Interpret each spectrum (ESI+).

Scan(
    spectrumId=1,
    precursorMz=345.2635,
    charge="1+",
    peaks={81.070: (31, "C6H9+"), 85.101: (56, "C6H13+"), 93.070: (26, "C7H9+"), 95.086: (42, "C7H11+"), 97.101: (21, "C7H13+"), 107.086: (28, "C8H11+"), 109.101: (20, "C8H13+"), 113.096: (52, "C7H13O+"), 121.101: (44, "C9H13+"), 125.096: (25, "C8H13O+"), 133.101: (18, "C10H13+"), 139.112: (40, "C9H15O+"), 141.127: (18, "C9H17O+"), 147.117: (22, "C11H15+ (C8H22O5 lost)"), 149.096: (27, "C10H13O+ (C9H24O4 lost)"), 155.107: (18, "C9H15O2+ (C10H22O3 lost)"), 165.127: (26, "C11H17O+ (C8H20O4 lost)"), 183.138: (22, "C11H19O2+ (C8H18O3 lost)"), 185.117: (29, "C10H17O3+ (C9H20O2 lost)"), 277.216: (100, "C18H29O2+ (CH8O3 lost)"), 295.227: (61, "C18H31O3+ (CH6O2 lost)"), 309.243: (40, "C19H33O3+ (2 H2O lost)")}
)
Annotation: Tentatively the lipid FA 18:1;O3 methyl ester (C19H36O5, [M+H]+). Confidence 0.54. RT = 583 s

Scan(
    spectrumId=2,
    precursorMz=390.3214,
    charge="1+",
    peaks={79.054: (7, "C6H7+"), 81.070: (10, "C6H9+"), 86.097: (21, "C5H12N+"), 91.054: (8, "C7H7+"), 93.070: (9, "C7H9+"), 95.049: (8, "C6H7O+"), 95.086: (9, "C7H11+"), 105.070: (9, "C8H9+"), 107.086: (13, "C8H11+"), 109.101: (8, "C8H13+"), 119.086: (12, "C9H11+"), 121.101: (7, "C9H13+"), 131.086: (7, "C10H11+"), 132.102: (10, "C6H14NO2+"), 133.101: (9, "C10H13+"), 143.085: (7, "C11H11+"), 145.102: (9, "C11H13+"), 157.101: (9, "C12H13+"), 171.117: (8, "C13H15+"), 277.211: 7, 373.202: 8, 390.320: (100, "precursor")}
)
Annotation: Ion formula probably C21H44NO5+. Confidence 0.54. RT = 584 s

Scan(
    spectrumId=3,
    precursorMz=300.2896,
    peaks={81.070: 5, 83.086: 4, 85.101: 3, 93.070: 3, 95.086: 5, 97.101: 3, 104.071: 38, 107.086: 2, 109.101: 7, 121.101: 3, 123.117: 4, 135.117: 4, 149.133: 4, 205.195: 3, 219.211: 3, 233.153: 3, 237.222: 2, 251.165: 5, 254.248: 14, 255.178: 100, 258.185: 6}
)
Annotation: Composition C18H38NO2+; not identified further. A better scan would help confirm this. RT = 595 s

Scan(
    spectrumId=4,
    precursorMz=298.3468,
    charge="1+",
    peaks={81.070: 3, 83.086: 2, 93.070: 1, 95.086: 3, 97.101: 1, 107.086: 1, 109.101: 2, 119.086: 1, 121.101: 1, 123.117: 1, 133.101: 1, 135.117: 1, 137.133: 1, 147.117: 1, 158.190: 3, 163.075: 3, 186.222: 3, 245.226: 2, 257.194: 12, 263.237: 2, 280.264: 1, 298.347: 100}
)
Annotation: Composition C20H44N+; not identified further. A better scan would help confirm this. RT = 603 s

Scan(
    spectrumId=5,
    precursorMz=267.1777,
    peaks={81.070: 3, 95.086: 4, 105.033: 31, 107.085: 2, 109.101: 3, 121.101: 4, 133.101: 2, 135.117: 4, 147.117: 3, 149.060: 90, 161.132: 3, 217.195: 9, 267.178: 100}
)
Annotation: Ion formula probably C16H27OS+. A better scan would help confirm this. RT = 604 s

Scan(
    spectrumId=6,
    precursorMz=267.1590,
    peaks={105.033: (30, "C7H5O+ (C8H18O3 lost)"), 149.060: (100, "C9H9O2+ (C6H14O2 lost)"), 217.195: 2}
)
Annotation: Tentatively 2-(2-butoxyethoxy)ethyl benzoate, CCCCOCCOCCOC(=O)c1ccccc1 (C15H22O4, [M+H]+). Class: Benzene and substituted derivatives. Confidence 0.70. RT = 605 s.
Ranked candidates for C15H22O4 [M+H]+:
2-(2-butoxyethoxy)ethyl benzoate, CCCCOCCOCCOC(=O)c1ccccc1 (0.70)
not listed (0.30)

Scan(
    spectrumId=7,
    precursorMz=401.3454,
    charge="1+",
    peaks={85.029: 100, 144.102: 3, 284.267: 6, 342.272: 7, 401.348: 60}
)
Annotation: Composition C23H46NO4+; not identified further. Class: Fatty Acyls. What was isolated is the M+1 isotope of that ion. Confidence 0.90. RT = 609 s

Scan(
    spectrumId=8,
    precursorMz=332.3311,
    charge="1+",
    peaks={91.054: (36, "C7H7+"), 240.269: (24, "C16H34N+ (C7H8 lost)"), 332.331: (100, "precursor")}
)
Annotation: [M]+ of C23H42N: Benzyl-dimethyl-tetradecylammonium, CCCCCCCCCCCCCC[N+](C)(C)Cc1ccccc1, or an isomer much like it. Class: Benzene and substituted derivatives. Confidence 0.97. RT = 609 s.
Ranked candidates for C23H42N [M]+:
Benzyl-dimethyl-tetradecylammonium, CCCCCCCCCCCCCC[N+](C)(C)Cc1ccccc1 (0.97)
not listed (0.03)

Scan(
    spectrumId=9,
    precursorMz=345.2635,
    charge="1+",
    peaks={81.070: (31, "C6H9+"), 85.101: (57, "C6H13+"), 93.070: (28, "C7H9+"), 95.086: (58, "C7H11+"), 107.085: (22, "C8H11+"), 113.096: (68, "C7H13O+"), 121.101: (56, "C9H13+"), 125.096: (15, "C8H13O+"), 139.112: (52, "C9H15O+"), 147.117: (30, "C11H15+ (C8H22O5 lost)"), 149.096: (28, "C10H13O+ (C9H24O4 lost)"), 155.107: (19, "C9H15O2+ (C10H22O3 lost)"), 165.127: (38, "C11H17O+ (C8H20O4 lost)"), 167.107: (18, "C10H15O2+ (C9H22O3 lost)"), 183.138: (23, "C11H19O2+ (C8H18O3 lost)"), 185.117: (25, "C10H17O3+ (C9H20O2 lost)"), 193.122: 16, 217.143: (21, "C11H21O4+ (C8H16O lost)"), 259.206: (16, "C18H27O+ (CH10O4 lost)"), 277.216: (100, "C18H29O2+ (CH8O3 lost)"), 295.227: (35, "C18H31O3+ (CH6O2 lost)"), 309.242: (59, "C19H33O3+ (2 H2O lost)")}
)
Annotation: Tentatively the lipid FA 18:1;O3 methyl ester (C19H36O5, [M+H]+). Confidence 0.54. RT = 610 s

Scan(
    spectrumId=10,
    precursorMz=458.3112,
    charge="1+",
    peaks={81.070: (10, "C6H9+"), 93.070: (6, "C7H9+"), 95.086: (18, "C7H11+"), 100.112: (7, "C6H14N+"), 107.086: (7, "C8H11+"), 109.065: (6, "C7H9O+"), 109.101: (6, "C8H13+"), 115.075: (11, "C6H11O2+"), 133.101: (9, "C10H13+"), 135.117: (6, "C10H15+"), 143.086: (8, "C11H11+"), 145.101: (7, "C11H13+"), 147.117: (6, "C11H15+"), 149.133: (6, "C11H17+"), 173.133: (6, "C13H17+"), 203.107: (7, "C13H15O2+"), 231.101: (9, "C14H15O3+"), 263.127: 8, 323.185: 45, 359.222: (11, "C22H31O4+ (C2H13NO3 lost)"), 377.233: (100, "C22H33O5+ (C2H11NO2 lost)"), 395.245: 9}
)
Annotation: Ion formula probably C24H44NO7+. Confidence 0.56. RT = 617 s

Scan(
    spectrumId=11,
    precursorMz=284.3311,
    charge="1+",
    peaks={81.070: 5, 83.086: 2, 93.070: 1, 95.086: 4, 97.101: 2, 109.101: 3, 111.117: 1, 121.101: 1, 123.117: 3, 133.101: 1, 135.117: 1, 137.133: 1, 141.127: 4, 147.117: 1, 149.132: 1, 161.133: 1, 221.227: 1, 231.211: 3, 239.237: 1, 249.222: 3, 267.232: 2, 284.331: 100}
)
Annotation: Ion formula probably C19H42N+. A better scan would help confirm this. RT = 620 s

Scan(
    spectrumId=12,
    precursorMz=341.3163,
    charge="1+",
    peaks={81.070: (23, "C6H9+"), 83.086: (9, "C6H11+"), 93.070: (12, "C7H9+"), 95.086: (24, "C7H11+"), 107.086: (12, "C8H11+"), 109.101: (18, "C8H13+"), 121.101: (18, "C9H13+"), 123.117: (11, "C9H15+"), 135.117: (19, "C10H15+"), 137.132: (7, "C10H17+"), 141.127: (7, "C9H17O+"), 149.133: (9, "C11H17+ (C9H24N2O2 lost)"), 153.127: (27, "C10H17O+ (C10H24N2O lost)"), 170.118: (8, "C9H16NO2+ (C11H25N lost)"), 173.132: (5, "C13H17+ (C7H24N2O2 lost)"), 233.227: (11, "C17H29+ (C3H12N2O2 lost)"), 243.211: 17, 251.237: (6, "C17H31O+ (C3H10N2O lost)"), 261.221: 31, 278.248: (11, "C18H32NO+ (C2H9NO lost)"), 279.232: 100, 296.258: (98, "C18H34NO2+ (C2H7N lost)")}
)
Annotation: Ion formula probably C20H41N2O2+. Another ion of the same compound would help confirm this. Confidence 0.55. RT = 621 s

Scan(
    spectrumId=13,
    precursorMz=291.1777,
    peaks={83.086: (3, "C6H11+"), 89.060: 2, 95.085: (1, "C7H11+ (C11H16OS lost)"), 97.101: (2, "C7H13+ (C11H14OS lost)"), 149.042: (2, "C9H9S+ (C9H18O lost)"), 161.042: (4, "C10H9S+ (C8H18O lost)"), 163.058: (3, "C10H11S+ (C8H16O lost)"), 175.058: (7, "C11H11S+ (C7H16O lost)"), 177.073: (3, "C11H13S+ (C7H14O lost)"), 185.132: (2, "C14H17+ (C4H10OS lost)"), 189.073: (10, "C12H13S+ (C6H14O lost)"), 191.089: (3, "C12H15S+ (C6H12O lost)"), 203.089: (12, "C13H15S+ (C5H12O lost)"), 205.105: (1, "C13H17S+ (C5H10O lost)"), 217.105: (10, "C14H17S+ (C4H10O lost)"), 231.120: (5, "C15H19S+ (C3H8O lost)"), 241.195: (2, "C18H25+ (H2OS lost)"), 245.136: (2, "C16H21S+ (C2H6O lost)"), 245.193: 1, 246.197: 6, 274.175: (3, "C18H26S+•"), 291.177: (100, "precursor")}
)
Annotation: Ion formula probably C18H27OS+. Confidence 0.90. RT = 623 s

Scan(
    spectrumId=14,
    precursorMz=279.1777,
    peaks={81.070: (2, "C6H9+ (C11H18OS lost)"), 95.086: (2, "C7H11+ (C10H16OS lost)"), 107.085: (1, "C8H11+ (C9H16OS lost)"), 135.026: (2, "C8H7S+ (C9H20O lost)"), 145.101: (3, "C11H13+ (C6H14OS lost)"), 149.042: (8, "C9H9S+ (C8H18O lost)"), 151.058: (2, "C9H11S+ (C8H16O lost)"), 159.081: (2, "C11H11O+ (C6H16S lost)"), 159.117: (2, "C12H15+ (C5H12OS lost)"), 163.058: (19, "C10H11S+ (C7H16O lost)"), 165.073: (2, "C10H13S+ (C7H14O lost)"), 177.073: (17, "C11H13S+ (C6H14O lost)"), 191.089: (13, "C12H15S+ (C5H12O lost)"), 201.164: (2, "C15H21+ (C2H6OS lost)"), 205.105: (6, "C13H17S+ (C4H10O lost)"), 219.120: (3, "C14H19S+ (C3H8O lost)"), 219.174: (2, "C15H23O+ (C2H4S lost)"), 229.195: (2, "C17H25+ (H2OS lost)"), 233.135: (2, "C15H21S+ (C2H6O lost)"), 247.170: 7, 262.175: (4, "C17H26S+•"), 279.177: (100, "precursor")}
)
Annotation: Ion formula probably C17H27OS+. Confidence 0.81. RT = 625 s

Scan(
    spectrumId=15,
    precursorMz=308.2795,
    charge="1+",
    peaks={85.101: (18, "C6H13+"), 89.060: 89, 107.070: (5, "C4H11O3+"), 133.086: 20, 151.096: (100, "C6H15O4+ (C10H23N lost)"), 291.253: (9, "C16H35O4+ (NH3 lost)")}
)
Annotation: [M+NH4]+ of C16H34O4; a weak lead is 2-[2-(2-decoxyethoxy)ethoxy]ethanol, CCCCCCCCCCOCCOCCOCCO or something close to it. Class: Organooxygen compounds. Confidence 0.56. RT = 627 s.
Ranked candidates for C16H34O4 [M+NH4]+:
2-[2-(2-decoxyethoxy)ethoxy]ethanol, CCCCCCCCCCOCCOCCOCCO (0.56)
2-[2-[2-(8-methylnonoxy)ethoxy]ethoxy]ethanol, CC(C)CCCCCCCOCCOCCOCCO (0.11)
not listed (0.33)

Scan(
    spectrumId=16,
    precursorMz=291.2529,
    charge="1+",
    peaks={83.086: (4, "C6H11+"), 85.101: (24, "C6H13+"), 89.060: 100, 97.101: 4, 107.070: (5, "C4H11O3+ (C12H24O lost)"), 133.086: 20, 149.042: 4, 151.097: (33, "C6H15O4+ (C10H20 lost)"), 161.042: 6, 163.058: 4, 165.073: 3, 175.058: 11, 177.073: 5, 189.073: 14, 191.089: 3, 203.089: 14, 217.105: 15, 231.120: 9, 245.136: 2, 274.175: 3}
)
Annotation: [M+H]+ of C16H34O4; a weak lead is 2-[2-(2-decoxyethoxy)ethoxy]ethanol, CCCCCCCCCCOCCOCCOCCO or something close to it. Class: Organooxygen compounds. Confidence 0.55. RT = 628 s.
Ranked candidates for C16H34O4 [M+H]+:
2-[2-(2-decoxyethoxy)ethoxy]ethanol, CCCCCCCCCCOCCOCCOCCO (0.55)
2-[2-[2-(8-methylnonoxy)ethoxy]ethoxy]ethanol, CC(C)CCCCCCCOCCOCCOCCO (0.07)
2-[2-[2-(3-methylnonoxy)ethoxy]ethoxy]ethanol, CCCCCCC(C)CCOCCOCCOCCO (0.03)
2-[2-[2-(7-methylnonoxy)ethoxy]ethoxy]ethanol, CCC(C)CCCCCCOCCOCCOCCO (0.03)
not listed (0.32)

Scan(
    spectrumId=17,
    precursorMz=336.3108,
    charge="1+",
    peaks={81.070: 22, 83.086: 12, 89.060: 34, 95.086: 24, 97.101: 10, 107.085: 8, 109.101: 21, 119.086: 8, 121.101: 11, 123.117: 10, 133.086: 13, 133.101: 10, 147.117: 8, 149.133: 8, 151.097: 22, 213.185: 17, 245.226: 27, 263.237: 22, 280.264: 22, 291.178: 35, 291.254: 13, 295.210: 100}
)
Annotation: Composition C18H42NO4+; not identified further. RT = 628 s

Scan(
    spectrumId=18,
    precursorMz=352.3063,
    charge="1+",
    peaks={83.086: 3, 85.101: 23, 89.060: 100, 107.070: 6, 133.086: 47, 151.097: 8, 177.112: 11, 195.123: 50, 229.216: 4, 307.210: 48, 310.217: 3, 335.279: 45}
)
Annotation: Losses from the precursor: NH3 to 335.279. Fragments with one fitting formula: 151.097 C6H15O4+, 133.086 C6H13O3+, 107.070 C4H11O3+, 89.060 C4H9O2+, 85.101 C6H13+. Possible markers: 133.086 (polyethylene glycol unit), 89.060 (polyethylene glycol unit). No formula scored well. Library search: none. RT = 628 s

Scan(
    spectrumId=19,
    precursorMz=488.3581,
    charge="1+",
    peaks={87.044: (8, "C4H7O2+"), 89.060: 100, 93.070: (7, "C7H9+"), 121.065: (65, "C8H9O+"), 133.086: 70, 135.080: 3, 147.080: (17, "C10H11O+"), 149.096: (4, "C10H13O+"), 163.112: 3, 165.091: (50, "C10H13O2+"), 167.107: 3, 177.112: 17, 191.107: 3, 209.117: (17, "C12H17O3+"), 233.190: (30, "C16H25O+ (*CCOc1ccc(C(C)(C)CC(C)(C)C)cc1)"), 271.154: (6, "C14H23O5+"), 277.216: 43, 315.180: (5, "C16H27O6+ (C10H23NO lost)"), 321.242: 6, 359.206: (67, "C18H31O7+ (*c1ccc(OCCOCCOCCOCCOCCOCCO)cc1)"), 471.332: (36, "C26H47O7+ (NH3 lost)"), 488.354: (3, "precursor")}
)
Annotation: [M+NH4]+ of C26H46O7, probably CC(C)(C)CC(C)(C)c1ccc(OCCOCCOCCOCCOCCOCCO)cc1. Class: Benzene and substituted derivatives. Confidence 0.78. RT = 630 s.
Ranked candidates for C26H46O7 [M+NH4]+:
CC(C)(C)CC(C)(C)c1ccc(OCCOCCOCCOCCOCCOCCO)cc1 (0.78)
not listed (0.22)

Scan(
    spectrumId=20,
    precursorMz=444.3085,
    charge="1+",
    peaks={83.086: (18, "C6H11+"), 89.060: (22, "C4H9O2+"), 93.070: 2, 98.984: (9, "H4O4P+"), 101.096: (21, "C6H13O+"), 121.065: (21, "C8H9O+"), 125.000: 3, 133.086: (17, "C6H13O3+"), 143.010: (13, "C2H8O5P+"), 147.080: 4, 165.091: (15, "C10H13O2+"), 177.113: 3, 199.073: (100, "C6H16O5P+"), 209.117: (6, "C12H17O3+"), 225.089: 3, 233.190: (5, "C16H25O+"), 243.099: 3, 277.217: (6, "C18H29O2+ (C2H18NO5P lost)"), 299.162: (82, "C12H28O6P+ (C8H19NO lost)"), 315.180: 35, 399.251: (45, "C18H40O7P+ (C2H7N lost)"), 427.306: 9}
)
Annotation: Ion formula probably C20H47NO7P+. A better scan would help confirm this. Confidence 0.83. RT = 631 s

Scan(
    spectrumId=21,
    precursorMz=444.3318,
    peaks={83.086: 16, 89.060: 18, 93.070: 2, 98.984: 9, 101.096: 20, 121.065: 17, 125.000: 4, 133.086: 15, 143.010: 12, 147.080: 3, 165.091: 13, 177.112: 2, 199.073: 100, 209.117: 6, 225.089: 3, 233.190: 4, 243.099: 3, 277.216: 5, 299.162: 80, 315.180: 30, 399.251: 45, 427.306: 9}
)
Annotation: Likely formula C24H42O6 ([M+NH4]+, ion C24H46NO6+). Much of the strong signal is not assigned to this ion. RT = 631 s

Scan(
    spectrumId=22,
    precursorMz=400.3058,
    peaks={81.070: (19, "C6H9+"), 83.086: (23, "C6H11+"), 89.060: 37, 95.085: (21, "C7H11+"), 98.984: 18, 121.065: (53, "C8H9O+"), 133.086: 18, 143.010: 16, 165.091: (32, "C10H13O2+"), 197.096: (24, "C14H13O+"), 199.073: 58, 199.112: (22, "C14H15O+"), 200.076: 33, 223.112: 19, 271.154: (90, "C14H23O5+ (C8H19N lost)"), 300.166: 25, 311.295: (100, "C20H39O2+ (C2H3NO3 lost)"), 320.256: 33, 351.193: 18, 355.210: 23, 382.350: 17, 400.302: (63, "precursor")}
)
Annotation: Likely formula C22H38O5 ([M+NH4]+, ion C22H42NO5+). A better scan would help confirm this. Confidence 0.92. RT = 633 s.
Ranked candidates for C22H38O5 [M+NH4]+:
Triton X-45(n=4), CC(C)(C)CC(C)(C)c1ccc(OCCOCCOCCOCCO)cc1 (0.37)
not listed (0.63)

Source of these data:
Source given for the study: environmental samples
Instrument: Q Exactive
Study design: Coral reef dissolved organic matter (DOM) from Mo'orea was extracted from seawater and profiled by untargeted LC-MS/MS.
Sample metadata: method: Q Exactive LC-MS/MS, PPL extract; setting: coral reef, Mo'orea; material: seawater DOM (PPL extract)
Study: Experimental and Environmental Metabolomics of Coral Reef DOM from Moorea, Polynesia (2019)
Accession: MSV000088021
